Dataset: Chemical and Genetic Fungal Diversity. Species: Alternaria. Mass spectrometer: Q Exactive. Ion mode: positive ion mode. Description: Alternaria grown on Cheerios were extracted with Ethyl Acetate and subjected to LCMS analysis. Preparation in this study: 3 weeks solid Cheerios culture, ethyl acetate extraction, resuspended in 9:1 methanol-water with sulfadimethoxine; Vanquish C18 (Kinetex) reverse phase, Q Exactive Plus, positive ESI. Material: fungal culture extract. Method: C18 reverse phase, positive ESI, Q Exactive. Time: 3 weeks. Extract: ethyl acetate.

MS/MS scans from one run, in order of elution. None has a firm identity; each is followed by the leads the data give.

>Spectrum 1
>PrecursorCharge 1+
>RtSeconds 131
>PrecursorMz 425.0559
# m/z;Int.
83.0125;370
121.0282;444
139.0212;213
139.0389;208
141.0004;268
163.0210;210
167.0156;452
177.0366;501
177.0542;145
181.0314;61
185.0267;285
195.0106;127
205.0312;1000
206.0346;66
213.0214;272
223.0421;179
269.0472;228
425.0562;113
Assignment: Fragments with one fitting formula: 139.0389 C7H7O3+, 83.0125 C4H3O2+. Tentative formulas, best first: C18H18ClN2O6S+ (100% of fragment height). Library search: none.

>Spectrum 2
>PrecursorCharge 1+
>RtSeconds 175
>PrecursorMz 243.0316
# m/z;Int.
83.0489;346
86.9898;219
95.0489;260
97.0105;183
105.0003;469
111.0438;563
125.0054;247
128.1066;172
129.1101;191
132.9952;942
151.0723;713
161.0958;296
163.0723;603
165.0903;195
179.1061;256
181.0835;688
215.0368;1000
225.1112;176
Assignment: Neutral losses: CO to 215.0368. Fragments with one fitting formula: 111.0438 C6H7O2+, 95.0489 C6H7O+, 83.0489 C5H7O+. Formula: undetermined. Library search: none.

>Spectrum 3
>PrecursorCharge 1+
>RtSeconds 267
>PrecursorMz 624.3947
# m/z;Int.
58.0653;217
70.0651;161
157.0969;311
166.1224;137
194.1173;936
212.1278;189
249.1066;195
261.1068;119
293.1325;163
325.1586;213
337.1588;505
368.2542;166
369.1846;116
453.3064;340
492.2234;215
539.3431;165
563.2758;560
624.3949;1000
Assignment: [M+H]+ of C31H53N5O8; a weak lead is CCC(C)C1NC(=O)C2CCCN2C(=O)C(CC(C)(C)O)OC(=O)CCNC(=O)C(C)N(C)C(=O)C(C(C)CC)N(C)C1=O or something close to it. (p = 0.51).
Annotated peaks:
- 624.3949 C31H54N5O8+ (precursor)
- 539.3431 C27H47N4O7+ loss of C4H7NO
- 453.3064 C23H41N4O5+ loss of C8H13NO3
- 368.2542 C19H34N3O4+
- 325.1586 C24H21O+
- 293.1325 C23H17+
- 261.1068 C10H17N2O6+
- 212.1278 C11H18NO3+
- 194.1173 C11H16NO2+
- 166.1224 C10H16NO+
- 157.0969 C7H13N2O2+
- 70.0651 C4H8N+
- 58.0653 C3H8N+

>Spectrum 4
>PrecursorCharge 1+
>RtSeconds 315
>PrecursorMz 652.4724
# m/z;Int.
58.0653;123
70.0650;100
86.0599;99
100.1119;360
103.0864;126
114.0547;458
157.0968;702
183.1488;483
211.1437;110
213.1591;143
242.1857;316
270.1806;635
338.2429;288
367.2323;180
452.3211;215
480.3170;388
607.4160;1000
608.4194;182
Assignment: Neutral losses: C2H7N to 607.4160. Fragments with one fitting formula: 157.0968 C7H13N2O2+, 114.0547 C5H8NO2+, 103.0864 C4H11N2O+, 100.1119 C6H14N+, 86.0599 C4H8NO+, 70.0650 C4H8N+, 58.0653 C3H8N+. Formula: undetermined. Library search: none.

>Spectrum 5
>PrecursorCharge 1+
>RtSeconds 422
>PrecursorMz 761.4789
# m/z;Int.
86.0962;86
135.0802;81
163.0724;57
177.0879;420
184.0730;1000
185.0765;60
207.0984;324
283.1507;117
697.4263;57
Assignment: Fragments with one fitting formula: 135.0802 C9H11O+, 86.0962 C5H12N+. Formula: undetermined. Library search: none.

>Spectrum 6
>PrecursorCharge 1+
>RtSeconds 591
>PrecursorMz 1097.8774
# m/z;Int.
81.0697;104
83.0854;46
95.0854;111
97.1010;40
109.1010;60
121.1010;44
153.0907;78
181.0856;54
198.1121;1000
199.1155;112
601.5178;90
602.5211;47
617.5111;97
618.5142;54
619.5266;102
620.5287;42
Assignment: Fragments with one fitting formula: 109.1010 C8H13+, 95.0854 C7H11+, 81.0697 C6H9+. Formula: undetermined. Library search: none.

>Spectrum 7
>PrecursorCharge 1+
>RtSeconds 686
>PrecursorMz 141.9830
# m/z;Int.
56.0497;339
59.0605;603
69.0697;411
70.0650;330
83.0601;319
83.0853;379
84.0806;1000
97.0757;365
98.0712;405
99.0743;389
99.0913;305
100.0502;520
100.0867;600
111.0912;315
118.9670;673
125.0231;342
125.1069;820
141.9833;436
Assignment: Formula: undetermined. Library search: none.

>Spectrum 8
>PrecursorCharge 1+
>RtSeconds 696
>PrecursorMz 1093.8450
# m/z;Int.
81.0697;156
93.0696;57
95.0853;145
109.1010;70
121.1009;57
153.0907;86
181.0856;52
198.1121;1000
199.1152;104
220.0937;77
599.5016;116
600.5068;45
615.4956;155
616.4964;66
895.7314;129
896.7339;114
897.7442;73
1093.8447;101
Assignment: Fragments with one fitting formula: 121.1009 C9H13+, 109.1010 C8H13+, 95.0853 C7H11+, 93.0696 C7H9+, 81.0697 C6H9+. Formula: undetermined. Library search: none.
